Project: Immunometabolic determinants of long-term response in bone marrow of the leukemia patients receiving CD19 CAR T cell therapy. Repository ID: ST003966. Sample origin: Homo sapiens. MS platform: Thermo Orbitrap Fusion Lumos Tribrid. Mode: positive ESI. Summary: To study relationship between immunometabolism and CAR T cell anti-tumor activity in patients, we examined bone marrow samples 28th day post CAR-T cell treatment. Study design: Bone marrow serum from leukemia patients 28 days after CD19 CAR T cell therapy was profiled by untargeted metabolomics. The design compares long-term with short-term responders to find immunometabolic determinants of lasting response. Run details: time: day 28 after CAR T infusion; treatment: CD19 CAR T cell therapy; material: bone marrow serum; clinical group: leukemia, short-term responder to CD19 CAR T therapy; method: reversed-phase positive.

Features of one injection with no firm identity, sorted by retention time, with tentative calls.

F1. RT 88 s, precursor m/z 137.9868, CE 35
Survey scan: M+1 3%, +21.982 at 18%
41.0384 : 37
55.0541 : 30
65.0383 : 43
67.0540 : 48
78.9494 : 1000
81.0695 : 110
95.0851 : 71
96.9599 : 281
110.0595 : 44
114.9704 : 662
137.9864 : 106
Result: Not annotated.

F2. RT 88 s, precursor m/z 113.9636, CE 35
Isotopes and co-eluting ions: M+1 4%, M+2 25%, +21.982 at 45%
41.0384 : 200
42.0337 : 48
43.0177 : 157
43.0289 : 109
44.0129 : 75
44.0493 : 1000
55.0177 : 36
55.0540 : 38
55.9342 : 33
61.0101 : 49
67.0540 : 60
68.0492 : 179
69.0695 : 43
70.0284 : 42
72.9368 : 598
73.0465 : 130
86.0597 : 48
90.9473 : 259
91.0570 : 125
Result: Unassigned.

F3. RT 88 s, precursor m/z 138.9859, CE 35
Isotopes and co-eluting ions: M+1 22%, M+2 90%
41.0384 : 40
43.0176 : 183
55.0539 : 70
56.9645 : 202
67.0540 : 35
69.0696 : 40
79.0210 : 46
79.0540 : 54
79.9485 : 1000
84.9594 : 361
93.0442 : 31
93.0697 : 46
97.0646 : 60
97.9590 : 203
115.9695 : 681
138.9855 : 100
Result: Reads as inorganic or metal-containing ion. Confidence 0.80.

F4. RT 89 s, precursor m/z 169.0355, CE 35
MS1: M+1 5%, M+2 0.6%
43.0289 : 1000
44.0129 : 115 (CH2NO+)
44.0259 : 153
44.0322 : 183
55.0289 : 453 (C2H3N2+)
56.0322 : 207
69.0081 : 337 (C2HN2O+)
70.0114 : 177
70.0397 : 927
71.0367 : 278
71.0430 : 507
82.9417 : 46
96.0189 : 472 (C3H2N3O+ loss of C2H3NO2)
97.0159 : 134 (C4H3NO2+•)
97.0223 : 447
98.0345 : 235 (C3H4N3O+ loss of C2HNO2)
99.0315 : 116
99.0379 : 247
114.9712 : 67
125.0171 : 88
126.0295 : 118 (C4H4N3O2+ loss of HNCO)
127.0269 : 76
127.0327 : 312
141.0403 : 152 (C4H5N4O2+ loss of CO)
142.0374 : 180
142.0437 : 485
153.0060 : 50
153.0120 : 264
Result: [M+H]+ of C5H4N4O3; best candidate, uncertain: Uric acid, O=c1[nH]c(=O)c2[nH]c(O)nc2[nH]1. Confidence 0.63.
Possible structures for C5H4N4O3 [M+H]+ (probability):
Uric acid, O=c1[nH]c(=O)c2[nH]c(O)nc2[nH]1 (0.63)
2,4-dihydro-1H-pyrazolo[4,3-d]pyrimidine-3,5,7-trione, O=c1[nH]c(=O)c2[nH][nH]c(=O)c2[nH]1 (0.09)
other (0.28)

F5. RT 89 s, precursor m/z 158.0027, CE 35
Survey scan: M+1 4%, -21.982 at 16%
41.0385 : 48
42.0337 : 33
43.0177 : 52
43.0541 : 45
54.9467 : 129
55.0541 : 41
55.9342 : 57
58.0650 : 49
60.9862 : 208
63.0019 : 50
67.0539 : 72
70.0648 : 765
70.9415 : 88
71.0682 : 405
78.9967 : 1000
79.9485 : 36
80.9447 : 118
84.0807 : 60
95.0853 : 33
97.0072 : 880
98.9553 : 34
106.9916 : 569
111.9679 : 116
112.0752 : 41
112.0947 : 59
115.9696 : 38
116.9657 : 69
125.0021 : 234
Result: Small ions: 43.0177 C2H3O+.

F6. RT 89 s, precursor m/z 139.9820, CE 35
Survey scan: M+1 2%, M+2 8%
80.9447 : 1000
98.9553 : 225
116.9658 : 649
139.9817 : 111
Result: Reads as inorganic or metal-containing ion. Confidence 0.80.

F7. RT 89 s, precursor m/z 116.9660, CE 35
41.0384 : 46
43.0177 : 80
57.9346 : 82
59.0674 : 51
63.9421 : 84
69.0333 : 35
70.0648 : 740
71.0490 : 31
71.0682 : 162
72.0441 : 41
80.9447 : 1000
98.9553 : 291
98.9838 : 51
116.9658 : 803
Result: Reads as inorganic or metal-containing ion. This scan alone may not settle the call. Confidence 0.78.

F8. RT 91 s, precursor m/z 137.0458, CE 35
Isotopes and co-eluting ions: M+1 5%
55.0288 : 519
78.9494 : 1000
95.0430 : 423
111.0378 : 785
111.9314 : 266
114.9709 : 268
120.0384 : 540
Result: Ion formula C5H5N4O+; adduct and structure open. This scan alone may not settle the call. Much of the strong signal is not assigned to this ion.
